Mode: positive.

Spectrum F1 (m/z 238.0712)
(148.076 2%) (C9H10NO+ (loss of C2H2O4)), (162.055 1%) (C9H8NO2+ (loss of C2H4O3)),
(164.034 2%) (C8H6NO3+ (loss of C3H6O2)), (164.071 3%) (C9H10NO2+ (loss of C2H2O3)),
(164.108 2%), (166.050 2%) (C8H8NO3+ (loss of C3H4O2)),
(166.086 3%) (C9H12NO2+ (loss of C2O3)), (168.065 1%) (C8H10NO3+ (loss of C3H2O2)),
(174.055 2%) (C10H8NO2+ (loss of CH2O2 + H2O)), (174.092 3%),
(176.071 2%) (C10H10NO2+ (loss of CH2O3)), (176.108 2%),
(178.050 6%) (C9H8NO3+ (loss of C2H4O2)), (178.086 4%),
(192.029 2%) (C9H6NO4+ (loss of C2H6O)), (192.038 2%),
(192.066 15%) (C10H10NO3+ (loss of CH2O2)), (192.075 2%),
(192.102 10%), (194.081 4%) (C10H12NO3+ (loss of CO2)),
(194.118 2%), (196.060 2%),
(210.040 3%) (C9H8NO5+ (loss of C2H4)), (210.076 9%) (C10H12NO4+ (loss of CO)),
(220.061 12%) (C11H10NO4+ (loss of H2O)), (220.097 22%),
(220.133 2%), (238.071 100%) (precursor)
Interpretation: Ion formula C11H12NO5+; adduct and structure open. (p = 0.91). Retention 1.8 min.

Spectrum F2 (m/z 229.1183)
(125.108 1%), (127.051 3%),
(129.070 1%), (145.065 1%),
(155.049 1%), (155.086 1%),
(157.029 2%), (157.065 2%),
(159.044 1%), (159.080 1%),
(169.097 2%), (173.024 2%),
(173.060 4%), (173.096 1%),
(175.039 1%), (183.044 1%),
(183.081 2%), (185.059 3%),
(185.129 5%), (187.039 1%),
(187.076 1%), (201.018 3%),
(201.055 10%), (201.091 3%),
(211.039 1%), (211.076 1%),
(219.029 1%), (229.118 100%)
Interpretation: Best ion formula, uncertain: C10H17N2O4+. This spectrum alone may not be enough to confirm it. Retention 1.8 min.

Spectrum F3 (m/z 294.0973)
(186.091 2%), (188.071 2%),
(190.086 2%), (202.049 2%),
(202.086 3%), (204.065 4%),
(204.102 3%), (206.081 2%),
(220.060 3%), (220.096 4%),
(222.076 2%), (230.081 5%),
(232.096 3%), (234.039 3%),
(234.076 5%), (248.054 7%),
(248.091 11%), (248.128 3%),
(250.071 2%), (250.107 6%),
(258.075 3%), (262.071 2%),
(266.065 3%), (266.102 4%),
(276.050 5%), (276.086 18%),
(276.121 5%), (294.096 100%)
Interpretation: Neutral losses: CH4O to 262.071. No confident formula. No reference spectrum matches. Retention 2.0 min.

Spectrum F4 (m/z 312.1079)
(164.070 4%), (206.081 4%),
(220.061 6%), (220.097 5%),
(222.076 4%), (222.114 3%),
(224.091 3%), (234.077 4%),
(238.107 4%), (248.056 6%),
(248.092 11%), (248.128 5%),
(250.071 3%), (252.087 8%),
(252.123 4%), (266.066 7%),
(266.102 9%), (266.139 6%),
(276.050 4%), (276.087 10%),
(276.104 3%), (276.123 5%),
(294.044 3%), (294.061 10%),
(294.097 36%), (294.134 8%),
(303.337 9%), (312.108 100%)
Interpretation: C14H18NO7+; most likely C14H17NO7 as [M+H]+. No structure assigned. Retention 1.8 min.

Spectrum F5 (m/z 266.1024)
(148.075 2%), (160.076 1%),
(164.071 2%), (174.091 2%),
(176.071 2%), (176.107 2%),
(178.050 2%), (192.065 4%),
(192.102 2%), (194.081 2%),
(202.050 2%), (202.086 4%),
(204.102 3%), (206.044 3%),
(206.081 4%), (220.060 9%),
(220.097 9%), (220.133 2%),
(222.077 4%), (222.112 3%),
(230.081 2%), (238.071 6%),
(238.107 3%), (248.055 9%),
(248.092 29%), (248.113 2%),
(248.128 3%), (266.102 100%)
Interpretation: Neutral losses: CH2O2 to 220.097, C2H4O2 to 206.081, CH2O2 + H2O to 202.086. No confident formula. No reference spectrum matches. Retention 1.8 min.

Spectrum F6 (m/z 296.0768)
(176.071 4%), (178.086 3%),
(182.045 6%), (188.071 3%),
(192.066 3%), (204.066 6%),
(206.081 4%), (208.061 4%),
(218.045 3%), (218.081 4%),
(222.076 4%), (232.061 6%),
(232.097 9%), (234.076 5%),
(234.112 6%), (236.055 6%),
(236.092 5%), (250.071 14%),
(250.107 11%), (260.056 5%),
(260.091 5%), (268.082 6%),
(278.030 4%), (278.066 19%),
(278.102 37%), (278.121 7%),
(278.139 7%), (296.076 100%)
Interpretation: Best ion formula, uncertain: C13H14NO7+. Retention 1.8 min.

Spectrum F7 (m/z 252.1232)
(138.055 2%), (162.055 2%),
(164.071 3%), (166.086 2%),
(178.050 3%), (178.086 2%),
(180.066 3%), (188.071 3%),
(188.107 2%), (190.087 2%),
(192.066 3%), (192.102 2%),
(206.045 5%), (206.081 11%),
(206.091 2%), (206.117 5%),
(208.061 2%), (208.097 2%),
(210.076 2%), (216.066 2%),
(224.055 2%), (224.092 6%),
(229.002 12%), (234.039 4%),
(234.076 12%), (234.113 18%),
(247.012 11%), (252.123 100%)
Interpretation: C13H18NO4+; most likely C13H17NO4 as [M+H]+. No structure assigned. Retention 1.8 min.

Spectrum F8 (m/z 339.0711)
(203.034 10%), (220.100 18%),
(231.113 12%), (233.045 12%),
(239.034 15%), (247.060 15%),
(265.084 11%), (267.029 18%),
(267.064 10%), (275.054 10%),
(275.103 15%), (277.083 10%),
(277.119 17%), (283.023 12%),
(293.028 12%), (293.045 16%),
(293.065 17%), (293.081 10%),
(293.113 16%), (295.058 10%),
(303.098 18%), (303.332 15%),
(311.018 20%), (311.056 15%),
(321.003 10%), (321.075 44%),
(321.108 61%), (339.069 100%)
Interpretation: Best ion formula, uncertain: C15H15O9+. Retention 1.8 min.

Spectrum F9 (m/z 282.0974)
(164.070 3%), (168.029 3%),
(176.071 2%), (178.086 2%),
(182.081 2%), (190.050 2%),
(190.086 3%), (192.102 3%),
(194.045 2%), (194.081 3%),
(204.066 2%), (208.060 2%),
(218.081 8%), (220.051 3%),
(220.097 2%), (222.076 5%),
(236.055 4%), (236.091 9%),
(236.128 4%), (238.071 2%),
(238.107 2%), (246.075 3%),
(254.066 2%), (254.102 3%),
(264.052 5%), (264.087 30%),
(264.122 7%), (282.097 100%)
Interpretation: Neutral losses: C2H4O2 to 222.076, CH2O2 + H2O to 218.081. No confident formula. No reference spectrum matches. Retention 1.9 min.

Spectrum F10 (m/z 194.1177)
(58.066 4%) (C3H8N+ (loss of C8H8O2)), (120.053 1%),
(120.081 1%) (C8H10N+ (loss of C3H6O2)), (122.060 1%) (C7H8NO+ (loss of C4H8O)),
(123.081 1%), (134.060 1%) (C8H8NO+ (loss of C3H8O)),
(134.097 1%), (135.044 21%) (C8H7O2+ (loss of C3H9N)),
(138.055 1%) (C7H8NO2+ (loss of C4H8)), (148.039 2%),
(148.048 1%), (148.076 5%) (C9H10NO+ (loss of C2H6O)),
(148.083 1%), (148.112 1%) (C10H14N+ (loss of CH2O2)),
(149.060 1%), (150.055 1%) (C8H8NO2+ (loss of C3H8)),
(150.092 1%) (C9H12NO+ (loss of C2H4O)), (152.071 1%) (C8H10NO2+ (loss of C3H6)),
(166.050 4%), (166.058 1%),
(166.086 4%) (C9H12NO2+ (loss of C2H4)), (171.014 2%),
(176.034 2%), (176.042 1%),
(176.071 5%), (176.107 2%) (C11H14NO+ (loss of H2O)),
(188.924 3%), (194.118 100%) (precursor)
Interpretation: C11H16NO2+; most likely C11H15NO2 as [M+H]+. No structure assigned. (p = 0.82). Retention 1.9 min.

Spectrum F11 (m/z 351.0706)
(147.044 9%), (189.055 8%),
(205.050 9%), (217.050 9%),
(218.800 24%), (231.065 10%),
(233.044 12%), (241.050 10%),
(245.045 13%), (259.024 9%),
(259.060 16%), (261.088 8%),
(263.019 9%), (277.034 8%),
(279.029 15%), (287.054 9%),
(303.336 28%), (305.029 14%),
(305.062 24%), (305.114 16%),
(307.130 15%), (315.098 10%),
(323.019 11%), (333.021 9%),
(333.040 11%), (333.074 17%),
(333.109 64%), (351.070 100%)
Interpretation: Best ion formula, uncertain: C16H15O9+. Retention 1.9 min.

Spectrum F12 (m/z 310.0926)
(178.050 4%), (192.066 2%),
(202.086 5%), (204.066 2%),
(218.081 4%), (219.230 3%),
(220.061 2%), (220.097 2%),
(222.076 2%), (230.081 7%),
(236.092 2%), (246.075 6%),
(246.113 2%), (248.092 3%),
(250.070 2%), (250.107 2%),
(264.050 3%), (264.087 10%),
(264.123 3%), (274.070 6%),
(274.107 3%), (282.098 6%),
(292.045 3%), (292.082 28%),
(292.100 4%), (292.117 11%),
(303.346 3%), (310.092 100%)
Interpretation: Best ion formula, uncertain: C14H16NO7+. Retention 2.2 min.

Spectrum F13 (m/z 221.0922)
(119.050 5%) (C8H7O+ (loss of C3H6N2O2)), (131.086 7%) (C10H11+ (loss of CH2N2O3)),
(133.065 6%) (C9H9O+ (loss of C2H4N2O2)), (137.060 5%) (C8H9O2+ (loss of C3H4N2O)),
(147.044 11%) (C9H7O2+ (loss of C2H6N2O)), (147.081 10%) (C10H11O+ (loss of CH2N2O2)),
(149.060 9%) (C9H9O2+ (loss of C2H4N2O)), (151.039 5%) (C8H7O3+ (loss of C3H6N2)),
(161.060 13%) (C10H9O2+ (loss of CH4N2O)), (165.055 11%) (C9H9O3+ (loss of C2H4N2)),
(175.039 27%) (C10H7O3+ (loss of CH6N2)), (175.050 6%) (C9H7N2O2+ (loss of C2H6O)),
(175.075 25%), (175.087 24%) (C10H11N2O+ (loss of CH2O2)),
(175.112 5%), (177.055 11%) (C10H9O3+ (loss of CH4N2)),
(177.066 5%) (C9H9N2O2+ (loss of C2H4O)), (179.034 9%),
(179.070 7%) (C10H11O3+ (loss of CH2N2)), (193.013 5%),
(193.050 28%), (193.061 8%) (C9H9N2O3+ (loss of C2H4)),
(193.086 11%), (193.097 7%) (C10H13N2O2+ (loss of CO)),
(203.034 16%), (203.070 13%),
(203.082 9%) (C11H11N2O2+ (loss of H2O)), (221.092 100%) (precursor)
Interpretation: C11H13N2O3+; most likely C11H12N2O3 as [M+H]+. No structure assigned. (p = 0.78). Retention 2.1 min.

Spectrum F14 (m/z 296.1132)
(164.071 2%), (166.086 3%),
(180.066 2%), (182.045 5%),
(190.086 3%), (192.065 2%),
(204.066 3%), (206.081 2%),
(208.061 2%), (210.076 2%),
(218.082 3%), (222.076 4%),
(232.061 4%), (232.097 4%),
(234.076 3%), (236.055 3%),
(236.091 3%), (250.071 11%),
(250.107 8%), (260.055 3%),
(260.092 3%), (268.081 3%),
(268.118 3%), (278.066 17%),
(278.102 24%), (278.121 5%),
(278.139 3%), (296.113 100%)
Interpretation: Ion formula C14H18NO6+; adduct and structure open. Retention 1.8 min.

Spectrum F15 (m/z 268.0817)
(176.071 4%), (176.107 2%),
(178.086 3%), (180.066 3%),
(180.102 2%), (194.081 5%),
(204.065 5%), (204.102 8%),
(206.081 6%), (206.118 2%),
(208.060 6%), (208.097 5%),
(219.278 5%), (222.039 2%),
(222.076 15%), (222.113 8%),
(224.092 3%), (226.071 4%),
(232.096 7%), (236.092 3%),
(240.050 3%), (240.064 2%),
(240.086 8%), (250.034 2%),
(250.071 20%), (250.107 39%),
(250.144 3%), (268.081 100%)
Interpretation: C12H14NO6+; most likely C12H13NO6 as [M+H]+. No structure assigned. Retention 2.0 min.

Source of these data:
Instrument: Orbitrap QExactive HF
Preparation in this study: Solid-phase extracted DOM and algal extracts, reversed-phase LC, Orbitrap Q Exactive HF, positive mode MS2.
Run type: standard
Material: Suwannee River NOM reference standard
Project: DOM Interlab-LCMS 2021 - lab15
